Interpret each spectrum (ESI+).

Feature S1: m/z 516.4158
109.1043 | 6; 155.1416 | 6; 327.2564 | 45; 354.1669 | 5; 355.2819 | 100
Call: Candidate ion formulas, none certain: C31H54N3O3+ 0.11. RT 5.9 min.

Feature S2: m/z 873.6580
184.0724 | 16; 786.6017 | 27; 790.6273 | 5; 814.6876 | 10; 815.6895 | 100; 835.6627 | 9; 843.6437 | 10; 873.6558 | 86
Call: Best ion formula, uncertain: C50H92NNaO7P+. The selected precursor is its M+1 isotope peak. RT 7.8 min.

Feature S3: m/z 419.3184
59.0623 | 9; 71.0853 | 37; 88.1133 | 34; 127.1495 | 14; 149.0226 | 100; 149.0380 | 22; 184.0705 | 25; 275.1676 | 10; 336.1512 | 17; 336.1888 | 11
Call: Low-mass fragments fit 71.0853 C5H11+. RT 8.3 min.

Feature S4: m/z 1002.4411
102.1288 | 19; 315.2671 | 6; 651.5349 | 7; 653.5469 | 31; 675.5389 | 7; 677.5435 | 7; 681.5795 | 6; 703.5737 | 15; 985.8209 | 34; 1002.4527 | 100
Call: Low-mass fragments fit 102.1288 C6H16N+. RT 10.5 min.

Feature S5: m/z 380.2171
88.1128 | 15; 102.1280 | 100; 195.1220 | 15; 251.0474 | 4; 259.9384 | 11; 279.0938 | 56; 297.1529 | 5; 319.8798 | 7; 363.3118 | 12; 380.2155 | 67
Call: Low-mass fragments fit 102.1280 C6H16N+, 88.1128 C5H14N+. RT 12.6 min.

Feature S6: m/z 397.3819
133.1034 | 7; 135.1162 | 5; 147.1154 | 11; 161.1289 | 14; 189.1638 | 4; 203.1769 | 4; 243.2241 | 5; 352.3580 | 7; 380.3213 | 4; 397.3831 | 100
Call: Best ion formula, uncertain: C29H49+. RT 6.6 min.

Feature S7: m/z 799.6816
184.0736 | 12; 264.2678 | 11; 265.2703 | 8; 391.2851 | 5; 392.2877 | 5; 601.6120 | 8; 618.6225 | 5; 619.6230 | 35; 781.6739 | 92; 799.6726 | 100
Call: Best ion formula, uncertain: C47H92NO8+. The selected precursor is its M+1 isotope peak. RT 8.0 min.

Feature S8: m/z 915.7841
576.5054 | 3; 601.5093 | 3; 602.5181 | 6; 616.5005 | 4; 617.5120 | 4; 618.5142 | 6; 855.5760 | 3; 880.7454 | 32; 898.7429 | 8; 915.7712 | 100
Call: Best ion formula, uncertain: C57H104NO7+. The selected precursor is its M+1 isotope peak. Estimated probability 0.78. RT 9.2 min.

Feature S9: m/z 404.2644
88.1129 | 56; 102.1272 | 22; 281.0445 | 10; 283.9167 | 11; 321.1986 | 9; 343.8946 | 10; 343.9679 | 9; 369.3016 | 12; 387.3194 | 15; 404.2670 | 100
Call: Low-mass fragments fit 102.1272 C6H16N+, 88.1129 C5H14N+. RT 12.9 min.

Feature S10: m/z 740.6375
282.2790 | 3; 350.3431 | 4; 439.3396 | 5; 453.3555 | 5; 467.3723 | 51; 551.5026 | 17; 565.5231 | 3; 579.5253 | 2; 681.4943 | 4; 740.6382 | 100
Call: Best ion formula, uncertain: C44H86NO7+. RT 8.4 min.
Peak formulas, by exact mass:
m/z 740.6382 C44H86NO7+ precursor
m/z 565.5231 C36H69O4+
m/z 551.5026 C35H67O4+
m/z 467.3723 C28H51O5+
m/z 453.3555 C27H49O5+
m/z 439.3396 C26H47O5+
m/z 350.3431 C23H44NO+
m/z 282.2790 C18H36NO+

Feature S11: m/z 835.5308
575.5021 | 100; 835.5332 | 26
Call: Ion C43H80O13P+, likely [M+H]+ of C43H79O13P; structure open. Likely class: Glycerophospholipids. Estimated probability 0.82. RT 5.2 min.
Peak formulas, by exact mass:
m/z 835.5332 C43H80O13P+ precursor
m/z 575.5021 C37H67O4+

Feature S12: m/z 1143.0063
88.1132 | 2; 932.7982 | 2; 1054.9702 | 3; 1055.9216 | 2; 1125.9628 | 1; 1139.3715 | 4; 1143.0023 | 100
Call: Best ion formula, uncertain: C75H132NO6+. RT 10.5 min.

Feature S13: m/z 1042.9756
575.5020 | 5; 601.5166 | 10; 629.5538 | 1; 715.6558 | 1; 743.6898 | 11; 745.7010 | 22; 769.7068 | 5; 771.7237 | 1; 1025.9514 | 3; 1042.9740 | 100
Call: The ion is C67H128NO6+. Likely class: Glycerolipids. Estimated probability 0.93. RT 11.9 min.
Peak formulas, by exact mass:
m/z 1042.9740 C67H128NO6+ precursor
m/z 1025.9514 C67H125O6+ (loss of NH3)
m/z 771.7237 C51H95O4+
m/z 769.7068 C51H93O4+
m/z 743.6898 C49H91O4+
m/z 629.5538 C41H73O4+
m/z 601.5166 C39H69O4+
m/z 575.5020 C37H67O4+

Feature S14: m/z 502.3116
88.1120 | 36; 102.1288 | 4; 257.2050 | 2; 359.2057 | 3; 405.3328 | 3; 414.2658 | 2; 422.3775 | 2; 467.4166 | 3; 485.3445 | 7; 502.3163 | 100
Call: Low-mass fragments fit 102.1288 C6H16N+, 88.1120 C5H14N+. RT 11.3 min.

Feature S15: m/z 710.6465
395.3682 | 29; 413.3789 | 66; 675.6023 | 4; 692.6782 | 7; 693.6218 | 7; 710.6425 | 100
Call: Best ion formula, uncertain: C47H84NO3+. Estimated probability 0.53. RT 9.6 min.
Peak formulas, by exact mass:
m/z 710.6425 C47H84NO3+ precursor
m/z 693.6218 C47H81O3+ (loss of NH3)
m/z 413.3789 C29H49O+
m/z 395.3682 C29H47+

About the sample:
Sample origin: Rattus norvegicus
Sex: Female
Strain: high responder to training (HRT)
Method: RP LC-QTOF
Treatment: 8 weeks exercise training
Material: plasma
Time: 106 week of age
Title: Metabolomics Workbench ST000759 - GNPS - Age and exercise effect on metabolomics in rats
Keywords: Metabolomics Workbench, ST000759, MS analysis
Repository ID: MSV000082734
